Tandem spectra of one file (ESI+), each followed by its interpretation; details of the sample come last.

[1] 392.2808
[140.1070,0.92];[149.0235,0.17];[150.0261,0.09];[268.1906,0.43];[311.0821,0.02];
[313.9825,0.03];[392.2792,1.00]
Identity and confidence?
By mass alone: 140.1070 C8H14NO+. Candidate ion formulas, none certain: C23H38NO4+ 0.30. RT 4.4 min.

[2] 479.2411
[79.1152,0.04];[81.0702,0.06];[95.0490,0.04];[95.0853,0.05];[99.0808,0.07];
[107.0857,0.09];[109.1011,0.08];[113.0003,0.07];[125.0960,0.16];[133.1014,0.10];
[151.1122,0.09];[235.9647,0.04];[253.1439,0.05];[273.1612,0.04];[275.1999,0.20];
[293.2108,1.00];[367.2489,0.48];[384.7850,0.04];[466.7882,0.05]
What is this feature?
Candidate ion formulas, none certain: C22H40O9P+ 0.71; C27H36NaO6+ 0.20. Top candidate: [M+H]+ of C22H39O9P. If C22H40O9P+: fragment formulas: 367.2489 C21H35O5+, 293.2108 C18H29O3+, 275.1999 C18H27O2+, 253.1439 C14H21O4+, 151.1122 C10H15O+, 133.1014 C10H13+, 125.0960 C8H13O+, 113.0003 CH6O4P+, 109.1011 C8H13+, 107.0857 C8H11+, 99.0808 C6H11O+, 95.0853 C7H11+, 95.0490 C6H7O+, 81.0702 C6H9+. RT 4.4 min.

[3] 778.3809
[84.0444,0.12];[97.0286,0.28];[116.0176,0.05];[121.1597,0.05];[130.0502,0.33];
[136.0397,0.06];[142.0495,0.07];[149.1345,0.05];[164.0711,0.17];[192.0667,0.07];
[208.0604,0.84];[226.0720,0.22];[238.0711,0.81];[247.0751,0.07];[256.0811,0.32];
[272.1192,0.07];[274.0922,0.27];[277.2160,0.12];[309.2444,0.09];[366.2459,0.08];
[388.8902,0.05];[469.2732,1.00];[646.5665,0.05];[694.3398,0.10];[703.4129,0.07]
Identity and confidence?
By mass alone: 142.0495 C6H8NO3+, 130.0502 C5H8NO3+, 97.0286 C5H5O2+, 84.0444 C4H6NO+. RT 4.4 min.

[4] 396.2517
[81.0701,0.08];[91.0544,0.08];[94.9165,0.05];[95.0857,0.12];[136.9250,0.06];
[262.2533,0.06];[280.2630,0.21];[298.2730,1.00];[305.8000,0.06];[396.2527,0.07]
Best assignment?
C18H39NO6P+; most likely C18H38NO6P as [M+H]+. No structure assigned. RT 4.5 min.
Peak formulas, by exact mass: 81.0701: C6H9+; 91.0544: C7H7+; 95.0857: C7H11+; 298.2730: C18H36NO2+ (H3PO4 lost); 396.2527: C18H39NO6P+ precursor

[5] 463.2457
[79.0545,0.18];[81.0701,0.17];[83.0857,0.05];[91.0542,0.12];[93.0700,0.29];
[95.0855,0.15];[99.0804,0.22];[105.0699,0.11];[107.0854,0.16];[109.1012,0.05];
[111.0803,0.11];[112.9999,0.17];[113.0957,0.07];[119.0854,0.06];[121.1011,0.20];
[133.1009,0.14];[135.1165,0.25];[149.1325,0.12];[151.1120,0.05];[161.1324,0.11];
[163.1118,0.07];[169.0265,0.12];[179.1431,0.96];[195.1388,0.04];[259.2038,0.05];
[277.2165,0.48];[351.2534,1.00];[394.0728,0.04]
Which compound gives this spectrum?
Tentative composition C24H40KO6+. This ion alone may not settle the call. RT 4.6 min.
Peak formulas, by exact mass: 79.0545: C6H7+; 81.0701: C6H9+; 83.0857: C6H11+; 91.0542: C7H7+; 93.0700: C7H9+; 95.0855: C7H11+; 99.0804: C6H11O+; 105.0699: C8H9+; 107.0854: C8H11+; 109.1012: C8H13+; 111.0803: C7H11O+; 112.9999: C3H6KO2+; 113.0957: C7H13O+; 119.0854: C9H11+; 121.1011: C9H13+; 133.1009: C10H13+; 135.1165: C10H15+; 149.1325: C11H17+; 151.1120: C10H15O+; 161.1324: C12H17+; 163.1118: C11H15O+; 169.0265: C6H10KO3+; 179.1431: C12H19O+; 277.2165: C18H29O2+; 351.2534: C21H35O4+

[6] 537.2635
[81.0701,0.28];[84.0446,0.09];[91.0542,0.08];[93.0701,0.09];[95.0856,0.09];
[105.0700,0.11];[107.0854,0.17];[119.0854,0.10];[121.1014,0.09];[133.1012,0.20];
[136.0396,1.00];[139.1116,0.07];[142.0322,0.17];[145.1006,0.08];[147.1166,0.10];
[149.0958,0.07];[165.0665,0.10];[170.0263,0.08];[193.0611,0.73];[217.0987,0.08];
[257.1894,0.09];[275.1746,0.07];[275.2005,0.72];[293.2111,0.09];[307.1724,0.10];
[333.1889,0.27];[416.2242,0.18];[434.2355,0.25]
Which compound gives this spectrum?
By mass alone: 147.1166 C11H15+, 145.1006 C11H13+, 133.1012 C10H13+, 121.1014 C9H13+, 119.0854 C9H11+, 107.0854 C8H11+, 105.0700 C8H9+, 95.0856 C7H11+, 93.0701 C7H9+, 91.0542 C7H7+, 84.0446 C4H6NO+, 81.0701 C6H9+. Candidate ion formulas, none certain: C27H41N2O7S+ 0.38. RT 4.6 min.

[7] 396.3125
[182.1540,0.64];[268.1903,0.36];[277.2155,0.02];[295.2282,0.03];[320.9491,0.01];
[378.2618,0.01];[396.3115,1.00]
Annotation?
Candidate ion formulas, none certain: C23H42NO4+ 0.42. RT 4.7 min.

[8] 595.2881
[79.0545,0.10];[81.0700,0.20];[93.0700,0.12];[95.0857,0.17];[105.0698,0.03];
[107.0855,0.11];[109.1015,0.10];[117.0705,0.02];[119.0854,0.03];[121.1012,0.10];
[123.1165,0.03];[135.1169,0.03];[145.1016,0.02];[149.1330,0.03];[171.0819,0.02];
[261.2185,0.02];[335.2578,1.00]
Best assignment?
Probably LPI 18:3, C27H47O12P, as [M+H]+. RT 4.7 min.
Peak formulas, by exact mass: 79.0545: C6H7+; 81.0700: C6H9+; 93.0700: C7H9+; 95.0857: C7H11+; 107.0855: C8H11+; 109.1015: C8H13+; 121.1012: C9H13+; 335.2578: C21H35O3+

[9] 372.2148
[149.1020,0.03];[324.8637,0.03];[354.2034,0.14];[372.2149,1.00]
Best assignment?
Tentative composition C20H31NNaO4+. RT 4.8 min.
Peak formulas, by exact mass: 354.2034: C20H29NNaO3+ (H2O lost); 372.2149: C20H31NNaO4+ precursor

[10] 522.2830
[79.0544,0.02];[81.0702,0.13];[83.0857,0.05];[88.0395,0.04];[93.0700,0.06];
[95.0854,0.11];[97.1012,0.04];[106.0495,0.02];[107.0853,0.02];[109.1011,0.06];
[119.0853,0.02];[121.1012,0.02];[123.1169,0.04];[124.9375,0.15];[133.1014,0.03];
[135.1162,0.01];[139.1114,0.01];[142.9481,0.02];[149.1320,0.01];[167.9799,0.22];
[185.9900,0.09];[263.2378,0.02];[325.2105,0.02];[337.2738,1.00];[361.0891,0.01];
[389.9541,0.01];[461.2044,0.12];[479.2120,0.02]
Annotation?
Composition C24H45NO9P+; not identified further. Likely class: Glycerophospholipids. This scan alone may not settle the call. RT 5.0 min.
Peak formulas, by exact mass: 81.0702: C6H9+; 83.0857: C6H11+; 93.0700: C7H9+; 95.0854: C7H11+; 97.1012: C7H13+; 109.1011: C8H13+; 337.2738: C21H37O3+

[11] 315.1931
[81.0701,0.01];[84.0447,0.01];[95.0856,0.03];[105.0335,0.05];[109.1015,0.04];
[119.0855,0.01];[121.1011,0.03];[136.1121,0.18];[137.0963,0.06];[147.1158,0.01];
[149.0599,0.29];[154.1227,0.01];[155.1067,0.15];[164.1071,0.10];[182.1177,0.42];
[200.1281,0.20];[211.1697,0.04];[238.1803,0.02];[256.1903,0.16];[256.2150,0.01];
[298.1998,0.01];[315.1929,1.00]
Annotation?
Tentative composition C18H28NaO3+. RT 5.0 min.

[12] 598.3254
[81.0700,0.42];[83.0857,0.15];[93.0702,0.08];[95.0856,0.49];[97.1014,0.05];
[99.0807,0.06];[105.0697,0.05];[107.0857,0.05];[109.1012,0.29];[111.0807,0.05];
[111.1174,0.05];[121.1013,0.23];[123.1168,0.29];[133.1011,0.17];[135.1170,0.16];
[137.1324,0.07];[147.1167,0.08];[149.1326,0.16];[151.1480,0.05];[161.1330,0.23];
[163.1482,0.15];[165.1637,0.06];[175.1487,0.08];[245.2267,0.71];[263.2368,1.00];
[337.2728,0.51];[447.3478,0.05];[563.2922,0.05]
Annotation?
Tentatively the lipid SQMG 18:2 (C27H48O11S, [M+NH4]+). RT 5.0 min.
Peak formulas, by exact mass: 81.0700: C6H9+; 83.0857: C6H11+; 93.0702: C7H9+; 95.0856: C7H11+; 97.1014: C7H13+; 99.0807: C6H11O+; 105.0697: C8H9+; 107.0857: C8H11+; 109.1012: C8H13+; 111.0807: C7H11O+; 111.1174: C8H15+; 121.1013: C9H13+; 123.1168: C9H15+; 133.1011: C10H13+; 135.1170: C10H15+; 137.1324: C10H17+; 147.1167: C11H15+; 149.1326: C11H17+; 151.1480: C11H19+; 161.1330: C12H17+; 163.1482: C12H19+; 165.1637: C12H21+; 175.1487: C13H19+; 245.2267: C18H29+; 263.2368: C18H31O+; 337.2728: C21H37O3+

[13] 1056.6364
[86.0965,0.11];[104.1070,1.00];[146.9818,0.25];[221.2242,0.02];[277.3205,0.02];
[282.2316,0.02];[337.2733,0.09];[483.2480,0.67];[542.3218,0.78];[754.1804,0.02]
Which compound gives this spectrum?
By mass alone: 104.1070 C5H14NO+, 86.0965 C5H12N+. Often a marker: 104.1070 (choline); isomers are possible. RT 5.0 min.

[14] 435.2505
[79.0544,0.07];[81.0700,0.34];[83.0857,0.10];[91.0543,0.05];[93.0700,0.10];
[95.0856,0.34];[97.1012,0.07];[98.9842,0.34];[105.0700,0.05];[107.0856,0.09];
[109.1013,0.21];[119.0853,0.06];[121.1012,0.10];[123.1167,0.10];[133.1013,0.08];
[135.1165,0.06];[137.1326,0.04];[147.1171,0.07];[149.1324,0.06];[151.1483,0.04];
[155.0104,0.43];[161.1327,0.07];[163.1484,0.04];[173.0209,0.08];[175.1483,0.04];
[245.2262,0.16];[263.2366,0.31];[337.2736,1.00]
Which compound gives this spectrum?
Tentatively the lipid LPA 18:2 (C21H39O7P, [M+H]+). RT 5.2 min.
Peak formulas, by exact mass: 79.0544: C6H7+; 81.0700: C6H9+; 83.0857: C6H11+; 91.0543: C7H7+; 93.0700: C7H9+; 95.0856: C7H11+; 97.1012: C7H13+; 98.9842: H4O4P+; 105.0700: C8H9+; 107.0856: C8H11+; 109.1013: C8H13+; 119.0853: C9H11+; 121.1012: C9H13+; 123.1167: C9H15+; 133.1013: C10H13+; 135.1165: C10H15+; 147.1171: C11H15+; 149.1324: C11H17+; 155.0104: C3H8O5P+; 161.1327: C12H17+; 173.0209: C3H10O6P+; 175.1483: C13H19+; 245.2262: C18H29+; 263.2366: C18H31O+; 337.2736: C21H37O3+ (H3PO4 lost)

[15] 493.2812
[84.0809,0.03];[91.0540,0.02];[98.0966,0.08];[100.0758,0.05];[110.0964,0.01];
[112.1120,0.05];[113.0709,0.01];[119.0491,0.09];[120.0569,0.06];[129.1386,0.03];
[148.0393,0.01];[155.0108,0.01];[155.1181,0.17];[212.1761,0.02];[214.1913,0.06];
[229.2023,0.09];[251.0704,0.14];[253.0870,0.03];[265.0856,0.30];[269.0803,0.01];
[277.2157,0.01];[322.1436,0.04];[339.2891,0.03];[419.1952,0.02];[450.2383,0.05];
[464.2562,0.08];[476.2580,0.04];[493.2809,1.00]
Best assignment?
[M+H]+ of C28H36N4O4; a weak lead is O=C1C2c3cc(ccc3OC2c2ccc(O)cc2)C2CC(O)=NCCCN1CCCCNCCCN2 or something close to it. Likely class: 2-arylbenzofuran flavonoids. RT 5.2 min.
Peak formulas, by exact mass: 84.0809: C5H10N+; 91.0540: C7H7+; 98.0966: C6H12N+; 100.0758: C5H10NO+; 110.0964: C7H12N+; 112.1120: C7H14N+; 113.0709: C5H9N2O+; 119.0491: C8H7O+; 120.0569: C8H8O+•; 129.1386: C7H17N2+; 148.0393: C8H6NO2+; 155.1181: C8H15N2O+; 212.1761: C11H22N3O+; 214.1913: C11H24N3O+; 229.2023: C11H25N4O+; 251.0704: C16H11O3+; 253.0870: C16H13O3+; 265.0856: C17H13O3+; 269.0803: C16H13O4+; 277.2157: C18H29O2+; 322.1436: C20H20NO3+; 419.1952: C25H27N2O4+ (C3H10N2 lost); 450.2383: C26H32N3O4+ (C2H5N lost); 464.2562: C27H34N3O4+ (CH3N lost); 493.2809: C28H37N4O4+ precursor
Ranked candidates for C28H36N4O4 [M+H]+: O=C1C2c3cc(ccc3OC2c2ccc(O)cc2)C2CC(O)=NCCCN1CCCCNCCCN2 35%; O=C1CC2NCCCNCCCCN(CCCN1)C(=O)C=Cc1ccc(O)c(c1)Oc1ccc2cc1 12%; O=C1CC2NCCCNCCCCN(CCCN1)C(=O)C1c3c(cccc32)OC1c1ccc(O)cc1 11%; O=C1CC2NCCCCNCCCN(CCCN1)C(=O)C1c3cc2ccc3OC1c1ccc(O)cc1 6%; none of these 36%

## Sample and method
Sample origin: Zea mays
Instrument: Q-Exactive
Study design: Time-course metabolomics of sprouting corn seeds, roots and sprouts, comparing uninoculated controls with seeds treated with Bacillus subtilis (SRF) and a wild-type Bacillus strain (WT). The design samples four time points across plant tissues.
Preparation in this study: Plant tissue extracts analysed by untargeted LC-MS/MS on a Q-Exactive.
Time: time point T4
Material: sprout
Treatment: uninoculated control
Title: Corn Time Laps II
